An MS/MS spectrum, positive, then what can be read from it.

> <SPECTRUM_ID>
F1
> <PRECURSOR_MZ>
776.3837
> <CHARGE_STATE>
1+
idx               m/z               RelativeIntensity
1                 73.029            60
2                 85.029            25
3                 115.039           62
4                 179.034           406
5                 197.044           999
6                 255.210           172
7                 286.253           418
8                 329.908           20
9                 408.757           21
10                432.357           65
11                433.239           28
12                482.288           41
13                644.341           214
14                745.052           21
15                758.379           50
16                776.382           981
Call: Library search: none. No formula scored well. Neutral losses: C5H8O4 to 644.341. Low-mass fragments fit 115.039 C5H7O3+. tR 4.6 min.

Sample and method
Species: Sarcococca ruscifolia
Instrument: Orbitrap Fusion
Setting: botanical garden, adult live plants
Material: stem
Dataset: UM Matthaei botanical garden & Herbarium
Keywords: Plant peptides
